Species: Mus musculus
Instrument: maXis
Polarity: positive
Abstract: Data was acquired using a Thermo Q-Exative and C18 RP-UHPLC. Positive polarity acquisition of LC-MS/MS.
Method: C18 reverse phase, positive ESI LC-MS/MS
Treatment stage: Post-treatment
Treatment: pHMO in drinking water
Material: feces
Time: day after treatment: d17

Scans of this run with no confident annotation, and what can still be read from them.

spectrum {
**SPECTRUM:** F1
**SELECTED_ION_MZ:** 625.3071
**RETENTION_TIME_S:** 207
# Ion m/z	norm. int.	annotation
116.070	381	C5H10NO2+
120.081	327	C8H10N+
204.088	368	C8H14NO5+
222.097	776	C8H16NO6+
251.138	541	C13H19N2O3+
263.139	1000	C14H19N2O3+
279.135	389	C14H19N2O4+
281.149	648	C14H21N2O4+
299.161	459	C14H23N2O5+
309.145	347	C15H21N2O5+
317.170	402	C14H25N2O6+
327.153	357
335.181	432
345.163	229
363.175	259	C15H27N2O8+
426.199	220
622.028	854
623.029	240
}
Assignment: C29H45N4O11+; most likely C29H44N4O11 as [M+H]+. No structure assigned.
Structure candidates for C29H44N4O11 [M+H]+, most likely first: CC(C)CC(NC(=O)C(CO)NCC(=O)C(O)C(O)C(O)CO)C(=O)NC(Cc1ccccc1)C(=O)N1CCCC1C(=O)O (in silico): 0.08 | CCC(C)C(NC(=O)C(CO)NCC(=O)C(O)C(O)C(O)CO)C(=O)NC(Cc1ccccc1)C(=O)N1CCCC1C(=O)O (in silico): 0.06 | not listed: 0.86

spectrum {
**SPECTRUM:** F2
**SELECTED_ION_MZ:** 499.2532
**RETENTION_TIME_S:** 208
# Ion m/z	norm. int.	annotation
86.094	106
110.071	150	C5H8N3+
112.109	104
116.072	113
120.080	168	C8H10N+
129.100	144
145.029	147	C9H5O2+
177.055	1000	C10H9O3+
178.059	246
188.067	188
234.112	175
322.213	161
358.172	489	C17H25N3NaO4+
402.197	404	C19H29N3NaO5+ (loss of C5H7NO)
423.158	105
455.225	538
456.228	278
499.252	938	C24H36N4NaO6+ (precursor)
}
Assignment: C24H36N4NaO6+; most likely C24H36N4O6 as [M+Na]+. No structure assigned. Likely class: Polypeptides. This ion alone may not settle the call.

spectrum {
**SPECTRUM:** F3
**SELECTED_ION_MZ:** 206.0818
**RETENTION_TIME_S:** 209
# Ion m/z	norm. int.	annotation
91.053	43	C7H7+
103.053	37
118.064	64	C8H8N+ (loss of C3H4O3)
128.049	527	C9H6N+ (loss of C2H6O3)
129.051	88
132.045	222	C8H6NO+ (loss of C3H6O2)
146.059	1000	C9H8NO+ (loss of C2H4O2)
147.062	58
}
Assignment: Tentatively Methyl oxindole-3-acetate, COC(=O)CC1C(=O)Nc2ccccc21 (C11H11NO3, [M+H]+). Likely class: Indoles and derivatives.
Structure candidates for C11H11NO3 [M+H]+, most likely first: Methyl oxindole-3-acetate, COC(=O)CC1C(=O)Nc2ccccc21: 0.67 | 2-(4-oxo-2,3-dihydro-1H-quinolin-2-yl)acetic acid, O=C(O)CC1CC(=O)c2ccccc2N1: 0.04 | not listed: 0.29

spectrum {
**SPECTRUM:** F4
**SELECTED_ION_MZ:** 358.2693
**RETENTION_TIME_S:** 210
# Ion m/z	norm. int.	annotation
86.097	607	C5H12N+
96.042	225
116.071	212	C5H10NO2+
119.049	151	C8H7O+
120.078	187
130.066	168	C9H8N+
130.086	275	C6H12NO2+
143.121	195
147.083	264
185.131	179	C14H17+
187.143	206	C9H19N2O2+
194.120	159
199.179	1000	C11H23N2O+
203.105	181
225.091	171
227.176	159	C12H23N2O2+
243.136	184	C11H19N2O4+
245.187	442	C12H25N2O3+
}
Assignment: Best ion formula, uncertain: C18H36N3O4+. A better scan would help confirm this.
Structure candidates for C18H35N3O4 [M+H]+, most likely first: Leu-leu-leu, CC(C)CC(N)C(=O)NC(CC(C)C)C(=O)NC(CC(C)C)C(=O)O: 0.14 | Ile-Ile-Ile, CCC(C)C(N)C(=O)NC(C(=O)NC(C(=O)O)C(C)CC)C(C)CC: 0.10 | Leu-Leu-Ile, CCC(C)C(NC(=O)C(CC(C)C)NC(=O)C(N)CC(C)C)C(=O)O: 0.05 | Leu-Ile-Ile, CCC(C)C(NC(=O)C(NC(=O)C(N)CC(C)C)C(C)CC)C(=O)O: 0.04 | Ile-Leu-Leu, CCC(C)C(N)C(=O)NC(CC(C)C)C(=O)NC(CC(C)C)C(=O)O: 0.04 | not listed: 0.63

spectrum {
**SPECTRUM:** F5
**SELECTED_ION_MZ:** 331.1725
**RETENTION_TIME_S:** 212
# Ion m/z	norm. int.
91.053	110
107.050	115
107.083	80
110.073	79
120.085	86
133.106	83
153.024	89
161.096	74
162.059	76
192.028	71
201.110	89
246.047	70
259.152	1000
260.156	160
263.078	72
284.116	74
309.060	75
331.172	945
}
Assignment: Formula: undetermined. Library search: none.

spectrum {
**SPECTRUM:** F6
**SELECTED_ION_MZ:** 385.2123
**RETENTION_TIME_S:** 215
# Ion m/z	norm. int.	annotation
86.098	94	C5H12N+
107.048	355	C7H7O+
108.052	80
120.082	118	C8H10N+
121.063	76
124.076	80	C7H10NO+
131.072	79
138.094	89
149.060	262	C9H9O2+
162.017	83
178.087	102	C10H12NO2+
180.102	453	C10H14NO2+
187.145	75	C9H19N2O2+
196.141	76
220.133	1000	C13H18NO2+
237.159	519	C13H21N2O2+
238.159	122	C17H20N+
383.204	134
}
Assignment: Best ion formula, uncertain: C22H29N2O4+.

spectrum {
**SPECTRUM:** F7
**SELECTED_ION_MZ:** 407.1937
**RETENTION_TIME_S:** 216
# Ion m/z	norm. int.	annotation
93.069	123	C7H9+
103.055	175	C8H7+
120.078	168	C6H11NNa+
136.071	136
138.056	98	C7H8NO2+
147.051	100
156.075	140
167.073	115
170.061	130	C11H8NO+
173.096	94	C12H13O+
173.131	95	C13H17+
181.052	93
183.099	110	C8H16NaO3+
201.121	130	C7H18N2NaO3+
202.084	125	C10H13NNaO2+
213.125	96	C13H18NaO+
232.113	100	C17H14N+
407.195	1000	C22H28N2NaO4+ (precursor)
}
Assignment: Best ion formula, uncertain: C22H28N2NaO4+. This ion alone may not settle the call.

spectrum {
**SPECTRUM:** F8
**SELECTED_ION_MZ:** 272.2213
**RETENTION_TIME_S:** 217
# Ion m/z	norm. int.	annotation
81.071	102	C6H9+
91.054	98	C7H7+
95.084	116
96.081	73	C6H10N+
105.071	166
107.052	93
107.084	74
109.099	89
119.084	72	C9H11+
147.120	73
165.069	110
196.079	78
204.076	95
222.184	230	C14H24NO+ (loss of CH6O2)
223.185	88
254.211	1000	C15H28NO2+ (loss of H2O)
255.216	265
272.222	192	C15H30NO3+ (precursor)
}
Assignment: C15H30NO3+; most likely C15H29NO3 as [M+H]+. No structure assigned.

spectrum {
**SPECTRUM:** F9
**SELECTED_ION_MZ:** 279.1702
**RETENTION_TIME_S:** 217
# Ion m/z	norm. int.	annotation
91.055	36
93.069	62	C7H9+
103.054	220	C8H7+
105.069	53	C8H9+
117.068	57
120.080	1000	C8H10N+
121.084	131
129.070	39
132.082	34
155.086	81	C12H11+
178.077	41
179.082	78	C9H11N2O2+
191.087	153
192.089	55
203.087	53
205.100	60
218.107	104
233.131	58
}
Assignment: [M+H]+ of C15H22N2O3; a weak lead is Phenylalanylisoleucine, CCC(C)C(NC(=O)C(N)Cc1ccccc1)C(=O)O or something close to it. Likely class: Carboxylic acids and derivatives.

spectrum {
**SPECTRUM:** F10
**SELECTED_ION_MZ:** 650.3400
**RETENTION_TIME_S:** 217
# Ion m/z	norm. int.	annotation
100.076	290	C5H10NO+
116.071	182	C5H10NO2+
120.081	128	C8H10N+
137.061	141
213.160	167	C11H21N2O2+
229.119	224	C10H17N2O4+
241.153	124
247.128	1000	C10H19N2O5+
250.130	274
263.140	425	C14H19N2O3+
274.140	329	C11H20N3O5+
294.211	138	C11H28N5O4+
342.201	283	C16H28N3O5+
360.212	528	C16H30N3O6+
387.221	132
388.208	219	C17H30N3O7+
391.204	165
535.275	202	C26H39N4O8+
}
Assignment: C31H48N5O10+; most likely C31H47N5O10 as [M+H]+. No structure assigned.

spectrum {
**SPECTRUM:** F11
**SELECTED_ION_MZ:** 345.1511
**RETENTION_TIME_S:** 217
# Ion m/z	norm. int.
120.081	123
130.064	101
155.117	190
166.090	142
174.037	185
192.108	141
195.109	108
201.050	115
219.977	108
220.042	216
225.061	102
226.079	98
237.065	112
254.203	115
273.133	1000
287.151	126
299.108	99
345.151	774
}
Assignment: Small ions: 120.081 C8H10N+. Formula: undetermined. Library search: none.

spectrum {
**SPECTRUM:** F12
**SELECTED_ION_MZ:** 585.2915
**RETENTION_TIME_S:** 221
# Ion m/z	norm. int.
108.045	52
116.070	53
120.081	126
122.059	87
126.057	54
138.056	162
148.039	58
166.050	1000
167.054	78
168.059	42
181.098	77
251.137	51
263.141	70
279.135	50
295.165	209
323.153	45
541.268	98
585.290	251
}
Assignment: Small ions: 120.081 C8H10N+, 116.070 C5H10NO2+, 108.045 C6H6NO+. Formula: undetermined. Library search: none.

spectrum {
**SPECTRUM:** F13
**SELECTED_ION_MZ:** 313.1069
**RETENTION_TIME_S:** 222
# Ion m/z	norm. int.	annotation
107.049	209	C7H7O+
145.065	151	C10H9O+
173.060	226	C11H9O2+
179.085	180	C14H11+
182.072	146
197.096	163	C14H13O+
207.081	346	C15H11O+
210.067	241
221.096	578	C16H13O+ (loss of C2H4O4)
225.091	770	C15H13O2+ (loss of C3H4O3)
231.080	149	C17H11O+ (loss of CH6O4)
249.091	937	C17H13O2+ (loss of CH2O2 + H2O)
250.094	133
253.085	123	C16H13O3+ (loss of C2H4O2)
267.102	1000	C17H15O3+ (loss of CH2O2)
268.104	181
277.087	365	C18H13O3+ (loss of 2 H2O)
295.096	351	C18H15O4+ (loss of H2O)
}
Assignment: C18H17O5+; most likely C18H16O5 as [M+H]+. No structure assigned.

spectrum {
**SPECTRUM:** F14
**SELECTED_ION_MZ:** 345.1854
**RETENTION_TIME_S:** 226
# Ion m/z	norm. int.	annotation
116.070	34
120.081	42
131.083	52
132.080	32
145.102	38
147.115	33
154.018	42
157.101	35
172.028	46
173.031	32
190.038	39
207.097	35
213.100	38
215.129	35
264.125	45
273.167	1000	C12H26NaO5+ (loss of C3H4O2)
274.171	91
345.188	565	C15H30NaO7+ (precursor)
}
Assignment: C15H30NaO7+; most likely C15H30O7 as [M+Na]+. No structure assigned. A better scan would help confirm this.
Structure candidates for C15H30O7 [M+Na]+, most likely first: CC(O)COC(C)COC(C)COC(C)COCCC(=O)O: 0.18 | CC(O)COC(C)COC(C)COC(C)COC(C)C(=O)O (in silico): 0.10 | CCCCOCCOCCOCCOCCOCCC(=O)O: 0.06 | not listed: 0.66

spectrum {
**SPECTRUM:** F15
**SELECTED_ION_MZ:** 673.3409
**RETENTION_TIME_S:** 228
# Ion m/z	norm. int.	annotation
120.080	71	C8H10N+
159.083	56
228.096	56
244.127	83
285.156	75
306.137	56
407.192	53
511.288	168
512.287	53
553.298	251
554.305	151
576.289	75
637.312	67
638.328	58
639.316	55
655.337	53
671.226	52
673.339	1000	C32H50N4NaO10+ (precursor)
}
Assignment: C32H50N4NaO10+; most likely C32H50N4O10 as [M+Na]+. No structure assigned. This ion alone may not settle the call.

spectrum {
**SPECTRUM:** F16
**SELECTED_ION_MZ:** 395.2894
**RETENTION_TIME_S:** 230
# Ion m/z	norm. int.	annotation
93.069	490	C7H9+
120.080	1000	C8H10N+
121.082	490
121.101	432	C9H13+
147.080	631	C10H11O+
175.076	660	C11H11O2+
183.115	454
187.112	340	C13H15O+
201.090	565	C13H13O2+
212.085	879
215.107	437	C14H15O2+
243.175	454
253.157	574
271.168	655
342.241	858	C22H32NO2+ (loss of 2 H2O + NH3)
343.245	354
359.270	596	C22H35N2O2+ (loss of 2 H2O)
377.279	676	C22H37N2O3+ (loss of H2O)
}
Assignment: Best ion formula, uncertain: C22H39N2O4+. A better scan would help confirm this.

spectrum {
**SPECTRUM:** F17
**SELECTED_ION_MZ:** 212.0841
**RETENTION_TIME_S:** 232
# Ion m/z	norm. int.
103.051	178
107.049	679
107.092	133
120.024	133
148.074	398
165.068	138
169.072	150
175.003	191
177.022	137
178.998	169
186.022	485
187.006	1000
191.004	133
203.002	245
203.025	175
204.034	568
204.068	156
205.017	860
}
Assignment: Formula: undetermined. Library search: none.

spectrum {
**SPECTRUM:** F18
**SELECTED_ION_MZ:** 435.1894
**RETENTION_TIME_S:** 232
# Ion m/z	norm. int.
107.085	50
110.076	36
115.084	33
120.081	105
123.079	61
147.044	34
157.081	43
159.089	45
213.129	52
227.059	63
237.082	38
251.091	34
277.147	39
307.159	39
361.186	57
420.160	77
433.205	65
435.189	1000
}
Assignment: Best ion formula, uncertain: C23H28N2NaO5+. This ion alone may not settle the call.

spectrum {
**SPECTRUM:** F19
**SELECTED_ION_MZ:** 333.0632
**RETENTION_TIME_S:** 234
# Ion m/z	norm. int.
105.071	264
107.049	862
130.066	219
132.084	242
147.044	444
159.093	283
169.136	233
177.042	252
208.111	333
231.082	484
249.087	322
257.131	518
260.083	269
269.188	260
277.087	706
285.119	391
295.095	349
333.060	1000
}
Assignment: Composition C12H14N4NaO4S+; not identified further. This ion alone may not settle the call.

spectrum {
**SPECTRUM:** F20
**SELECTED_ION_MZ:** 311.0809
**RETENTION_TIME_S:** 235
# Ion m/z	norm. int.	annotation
92.049	175	C6H6N+
108.044	624	C6H6NO+
109.047	52
127.050	66	C5H7N2O2+
141.053	76
154.061	153	C6H8N3O2+
155.069	73
156.011	294	C6H6NO2S+
156.077	1000	C6H10N3O2+
157.047	40
157.079	86
173.058	158
218.022	98	C6H8N3O4S+ (loss of C6H7N)
230.080	97
245.102	159	C12H13N4O2+ (loss of H2O2S)
311.080	143	C12H15N4O4S+ (precursor)
}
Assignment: Likely Sulfadimethoxine, COc1cc(NS(=O)(=O)c2ccc(N)cc2)nc(OC)n1 (C12H14N4O4S, [M+H]+). Likely class: Benzene and substituted derivatives.
Structure candidates for C12H14N4O4S [M+H]+, most likely first: Sulfadimethoxine, COc1cc(NS(=O)(=O)c2ccc(N)cc2)nc(OC)n1: 0.78 | sulphamoprine, COc1cc(OC)nc(NS(=O)(=O)c2ccc(N)cc2)n1: 0.09 | Sulfadoxine, COc1ncnc(NS(=O)(=O)c2ccc(N)cc2)c1OC: 0.05 | not listed: 0.08

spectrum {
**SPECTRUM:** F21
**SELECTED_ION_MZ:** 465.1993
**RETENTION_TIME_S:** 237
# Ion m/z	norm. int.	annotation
110.070	185
125.094	30	C6H14NaO+
152.068	28	C6H11NNaO2+
156.078	186	C9H11NNa+
159.092	35	C10H11N2+
160.097	25	C7H14NO3+
177.054	27	C10H9O3+
210.100	25
213.160	39
233.163	32
242.076	28
275.110	29
289.153	27
344.172	27
391.232	42
450.174	46
463.255	35
465.199	1000	C24H30N2NaO6+ (precursor)
}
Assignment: Best ion formula, uncertain: C24H30N2NaO6+. This ion alone may not settle the call.

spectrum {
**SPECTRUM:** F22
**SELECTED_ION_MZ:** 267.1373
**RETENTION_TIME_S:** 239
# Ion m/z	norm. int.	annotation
105.070	214	C8H9+
107.049	1000	C7H7O+
121.064	146	C8H9O+
129.066	115
131.050	100	C9H7O+
131.084	108
133.065	404	C9H9O+
133.100	97	C10H13+
134.067	116
144.057	154
145.063	93
147.080	175	C10H11O+
147.117	92	C11H15+
148.084	96
149.057	95
159.079	192	C11H11O+
173.096	120	C12H13O+ (loss of C6H6O)
183.082	112
}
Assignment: C18H19O2+; most likely C18H18O2 as [M+H]+. No structure assigned.
Structure candidates, most likely first: Enterodiol, OCC(Cc1cccc(O)c1)C(CO)Cc1cccc(O)c1 as [M+H-2H2O]+: 0.09 | Anolignan B, C=C(Cc1ccc(O)cc1)C(=C)Cc1ccc(O)cc1 as [M+H]+: 0.05 | Oc1ccc(C=CCCC=Cc2ccc(O)cc2)cc1 as [M+H]+ (in silico): 0.05 | 4-[(1Z)-3-(4-hydroxyphenyl)-3-methylpenta-1,4-dienyl]phenol, C=CC(C)(C=Cc1ccc(O)cc1)c1ccc(O)cc1 as [M+H]+: 0.04 | 4'-O-methylnyasol, C=CC(C=Cc1ccc(OC)cc1)c1ccc(O)cc1 as [M+H]+: 0.03 | not listed: 0.74

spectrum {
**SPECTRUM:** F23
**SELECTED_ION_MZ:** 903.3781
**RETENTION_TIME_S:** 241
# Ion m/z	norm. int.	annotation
167.075	46
174.053	49	C8H9NNaO2+
177.052	68	C8H10NaO3+
185.165	39
285.138	42
331.110	37
387.181	38
405.183	38
433.174	194
434.174	48
452.260	36
463.184	1000
464.186	261
464.265	48
465.195	117
573.112	39
593.168	45
691.782	46
}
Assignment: [2M+Na]+ of C24H28N2O6; a weak lead is Diferuloyl putrescine, COc1cc(C=CC(=O)NCCCCNC(=O)C=Cc2ccc(O)c(OC)c2)ccc1O or something close to it. This ion alone may not settle the call.

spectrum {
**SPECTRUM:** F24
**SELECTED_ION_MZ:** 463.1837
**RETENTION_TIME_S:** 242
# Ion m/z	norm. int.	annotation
86.098	50	C5H12N+
120.080	94
130.067	56
153.069	51
171.115	72
176.073	68
177.052	53	C8H10NaO3+
180.096	53
182.123	50
187.144	75
199.036	94
217.094	75	C10H14N2NaO2+
253.154	53
287.136	84	C14H20N2NaO3+
339.101	106
357.112	84
461.298	89
463.184	1000	C24H28N2NaO6+ (precursor)
}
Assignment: Likely Diferuloyl putrescine, COc1cc(C=CC(=O)NCCCCNC(=O)C=Cc2ccc(O)c(OC)c2)ccc1O (C24H28N2O6, [M+Na]+). Likely class: Cinnamic acids and derivatives. This ion alone may not settle the call.

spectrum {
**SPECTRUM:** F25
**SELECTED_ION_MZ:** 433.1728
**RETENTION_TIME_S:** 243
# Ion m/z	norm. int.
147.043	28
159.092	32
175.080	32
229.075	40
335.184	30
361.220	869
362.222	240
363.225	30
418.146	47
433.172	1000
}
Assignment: Best ion formula, uncertain: C23H26N2NaO5+.
